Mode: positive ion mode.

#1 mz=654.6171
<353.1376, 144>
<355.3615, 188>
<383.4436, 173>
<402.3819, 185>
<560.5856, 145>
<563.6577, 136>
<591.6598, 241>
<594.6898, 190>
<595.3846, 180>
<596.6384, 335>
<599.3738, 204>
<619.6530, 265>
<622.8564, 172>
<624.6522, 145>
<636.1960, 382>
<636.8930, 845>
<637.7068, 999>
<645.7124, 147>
Likely inorganic or metal-containing ion. (p = 0.65). Eluted at 4392 s.

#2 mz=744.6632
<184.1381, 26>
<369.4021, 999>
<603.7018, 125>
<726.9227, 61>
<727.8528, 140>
Tentative composition C51H86NO2+. This scan alone may not settle the call. Much of the strong signal is not assigned to this ion. Eluted at 4394 s.

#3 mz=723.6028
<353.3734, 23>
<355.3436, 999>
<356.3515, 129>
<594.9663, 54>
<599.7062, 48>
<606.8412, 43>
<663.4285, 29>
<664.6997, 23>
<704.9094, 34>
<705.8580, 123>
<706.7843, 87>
Tentative composition C49H80NaO2+. This scan alone may not settle the call. Much of the strong signal is not assigned to this ion. Eluted at 4395 s.

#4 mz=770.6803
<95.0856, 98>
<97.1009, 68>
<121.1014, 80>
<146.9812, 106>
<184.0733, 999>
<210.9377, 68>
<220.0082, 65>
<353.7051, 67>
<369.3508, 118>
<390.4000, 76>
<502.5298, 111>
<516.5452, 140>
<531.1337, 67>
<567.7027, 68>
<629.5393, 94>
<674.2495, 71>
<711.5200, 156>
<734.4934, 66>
By mass alone: 121.1014 C9H13+, 97.1009 C7H13+, 95.0856 C7H11+. Eluted at 4397 s.

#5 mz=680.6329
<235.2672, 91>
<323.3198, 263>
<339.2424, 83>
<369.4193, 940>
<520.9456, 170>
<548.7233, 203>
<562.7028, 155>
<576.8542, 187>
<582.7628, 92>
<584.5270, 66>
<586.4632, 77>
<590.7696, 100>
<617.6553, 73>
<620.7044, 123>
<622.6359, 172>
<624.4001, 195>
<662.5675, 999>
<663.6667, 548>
Likely inorganic or metal-containing ion. (p = 0.65). Eluted at 4401 s.

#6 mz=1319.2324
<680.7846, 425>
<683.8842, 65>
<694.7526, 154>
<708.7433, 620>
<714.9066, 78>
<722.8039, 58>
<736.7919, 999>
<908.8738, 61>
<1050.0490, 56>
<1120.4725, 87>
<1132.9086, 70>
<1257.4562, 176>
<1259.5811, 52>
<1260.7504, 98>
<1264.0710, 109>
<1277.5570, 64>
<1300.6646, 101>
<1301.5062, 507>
Ion formula C90H160NO4+; adduct and structure open. This ion alone may not settle the call. Much of the strong signal is not assigned to this ion. Eluted at 4404 s.

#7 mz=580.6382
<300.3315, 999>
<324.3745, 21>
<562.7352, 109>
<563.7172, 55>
Tentative composition C39H82NO+. Eluted at 4406 s.

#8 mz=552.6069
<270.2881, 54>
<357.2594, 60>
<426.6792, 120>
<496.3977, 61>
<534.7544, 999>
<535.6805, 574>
Ion formula C37H78NO+; adduct and structure open. This scan alone may not settle the call. Eluted at 4413 s.

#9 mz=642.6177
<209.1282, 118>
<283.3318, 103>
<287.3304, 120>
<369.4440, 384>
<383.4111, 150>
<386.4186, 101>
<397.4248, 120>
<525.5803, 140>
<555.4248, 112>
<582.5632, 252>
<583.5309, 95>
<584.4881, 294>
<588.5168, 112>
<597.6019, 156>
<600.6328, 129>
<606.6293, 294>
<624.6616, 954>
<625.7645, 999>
Tentative composition C43H80NO2+. Eluted at 4414 s.

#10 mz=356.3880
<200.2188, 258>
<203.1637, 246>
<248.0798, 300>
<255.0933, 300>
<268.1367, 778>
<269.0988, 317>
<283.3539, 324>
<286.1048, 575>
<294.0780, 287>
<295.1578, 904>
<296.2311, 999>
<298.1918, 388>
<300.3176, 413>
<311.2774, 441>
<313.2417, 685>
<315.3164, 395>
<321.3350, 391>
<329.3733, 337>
Tentative composition C23H50NO+. This scan alone may not settle the call. Much of the strong signal is not assigned to this ion. Eluted at 4416 s.

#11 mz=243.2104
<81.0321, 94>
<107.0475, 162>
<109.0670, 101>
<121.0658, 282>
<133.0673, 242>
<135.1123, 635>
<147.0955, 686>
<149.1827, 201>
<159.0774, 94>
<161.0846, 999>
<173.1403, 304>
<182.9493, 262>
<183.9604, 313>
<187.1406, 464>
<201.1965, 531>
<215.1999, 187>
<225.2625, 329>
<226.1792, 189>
Ion formula C18H27+; adduct and structure open. This scan alone may not settle the call. Much of the strong signal is not assigned to this ion. Eluted at 4417 s.

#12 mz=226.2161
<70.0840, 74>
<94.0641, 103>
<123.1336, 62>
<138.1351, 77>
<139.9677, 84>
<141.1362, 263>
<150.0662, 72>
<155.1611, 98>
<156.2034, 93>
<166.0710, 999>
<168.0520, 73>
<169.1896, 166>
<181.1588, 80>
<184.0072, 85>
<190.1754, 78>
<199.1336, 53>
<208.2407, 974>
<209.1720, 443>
Tentative composition C14H28NO+. This scan alone may not settle the call. Much of the strong signal is not assigned to this ion. Eluted at 4423 s.

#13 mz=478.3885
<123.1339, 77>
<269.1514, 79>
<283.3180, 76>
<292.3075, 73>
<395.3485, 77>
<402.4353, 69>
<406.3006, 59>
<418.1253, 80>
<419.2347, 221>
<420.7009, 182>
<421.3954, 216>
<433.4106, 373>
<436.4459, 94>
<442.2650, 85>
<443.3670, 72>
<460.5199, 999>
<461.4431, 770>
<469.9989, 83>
Tentative composition C29H52NO4+. This scan alone may not settle the call. Much of the strong signal is not assigned to this ion. Eluted at 4426 s.

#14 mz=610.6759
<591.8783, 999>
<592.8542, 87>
Likely inorganic or metal-containing ion. This scan alone may not settle the call. (p = 0.78). Eluted at 4429 s.

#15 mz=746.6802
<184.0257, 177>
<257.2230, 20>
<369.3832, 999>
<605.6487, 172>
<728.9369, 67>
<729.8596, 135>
Tentative composition C51H88NO2+. This scan alone may not settle the call. Much of the strong signal is not assigned to this ion. Eluted at 4430 s.

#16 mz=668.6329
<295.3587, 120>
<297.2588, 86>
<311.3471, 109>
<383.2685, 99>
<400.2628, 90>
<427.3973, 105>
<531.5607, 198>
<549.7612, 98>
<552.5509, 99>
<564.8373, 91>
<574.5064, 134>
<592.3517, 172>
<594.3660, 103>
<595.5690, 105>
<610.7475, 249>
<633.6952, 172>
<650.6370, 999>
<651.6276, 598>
Tentative composition C45H82NO2+. This scan alone may not settle the call. Eluted at 4433 s.

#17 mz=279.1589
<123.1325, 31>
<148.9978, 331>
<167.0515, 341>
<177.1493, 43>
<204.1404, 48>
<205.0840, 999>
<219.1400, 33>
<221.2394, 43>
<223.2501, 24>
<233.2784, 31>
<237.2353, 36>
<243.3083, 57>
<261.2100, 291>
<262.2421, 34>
Ion formula C16H23O4+; adduct and structure open. This scan alone may not settle the call. Eluted at 4434 s.

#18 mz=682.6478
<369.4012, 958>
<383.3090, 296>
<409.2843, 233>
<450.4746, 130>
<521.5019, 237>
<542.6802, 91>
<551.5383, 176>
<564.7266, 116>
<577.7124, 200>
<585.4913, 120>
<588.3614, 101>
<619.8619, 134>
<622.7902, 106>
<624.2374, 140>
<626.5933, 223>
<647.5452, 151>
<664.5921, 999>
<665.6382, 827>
Tentative composition C46H84NO2+. This scan alone may not settle the call. Eluted at 4438 s.

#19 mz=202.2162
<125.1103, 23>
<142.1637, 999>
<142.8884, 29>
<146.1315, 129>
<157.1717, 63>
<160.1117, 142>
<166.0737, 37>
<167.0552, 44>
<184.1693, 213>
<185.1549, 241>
Tentative composition C12H28NO+. Much of the strong signal is not assigned to this ion. Eluted at 4443 s.

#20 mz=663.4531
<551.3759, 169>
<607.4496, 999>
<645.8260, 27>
Ion formula C42H64O4P+; adduct and structure open. This scan alone may not settle the call. Eluted at 4452 s.

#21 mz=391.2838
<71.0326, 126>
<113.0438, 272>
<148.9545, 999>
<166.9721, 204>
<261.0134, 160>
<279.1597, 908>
Tentative composition C24H39O4+. This scan alone may not settle the call. Much of the strong signal is not assigned to this ion. Eluted at 4455 s.

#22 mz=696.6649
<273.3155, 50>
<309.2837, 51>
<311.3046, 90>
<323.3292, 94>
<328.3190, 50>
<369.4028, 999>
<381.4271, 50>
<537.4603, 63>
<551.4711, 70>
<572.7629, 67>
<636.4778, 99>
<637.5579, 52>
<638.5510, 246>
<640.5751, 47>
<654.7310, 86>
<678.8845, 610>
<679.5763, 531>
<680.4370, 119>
Tentative composition C47H86NO2+. Eluted at 4463 s.

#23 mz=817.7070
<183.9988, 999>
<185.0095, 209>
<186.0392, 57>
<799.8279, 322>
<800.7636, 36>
Tentative composition C47H96N2O6P+. The selected precursor is its M+2 isotope peak. Eluted at 4465 s.

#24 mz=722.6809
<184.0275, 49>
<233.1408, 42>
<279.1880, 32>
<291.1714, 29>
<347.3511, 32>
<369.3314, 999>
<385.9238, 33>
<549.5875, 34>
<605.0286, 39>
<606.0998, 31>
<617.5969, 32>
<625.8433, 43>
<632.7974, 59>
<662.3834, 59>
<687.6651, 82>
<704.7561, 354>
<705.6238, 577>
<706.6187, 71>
Tentative composition C49H88NO2+. This scan alone may not settle the call. Much of the strong signal is not assigned to this ion. Eluted at 4467 s.

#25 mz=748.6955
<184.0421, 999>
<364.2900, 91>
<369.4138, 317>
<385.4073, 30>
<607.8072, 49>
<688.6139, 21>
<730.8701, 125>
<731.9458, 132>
Tentative composition C51H90NO2+. This scan alone may not settle the call. Much of the strong signal is not assigned to this ion. Eluted at 4474 s.

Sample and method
Species: Homo sapiens
MS platform: LTQ Orbitrap Velos
Study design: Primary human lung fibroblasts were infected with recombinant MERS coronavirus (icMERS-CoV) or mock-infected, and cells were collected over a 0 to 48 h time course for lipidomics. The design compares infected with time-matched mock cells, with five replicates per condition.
Sample metadata: material: primary lung fibroblasts; method: lipidomics LC-MS/MS, positive mode, HSS T3, LTQ Orbitrap Velos; time: 24 h; treatment: mock infection (no virus)
Data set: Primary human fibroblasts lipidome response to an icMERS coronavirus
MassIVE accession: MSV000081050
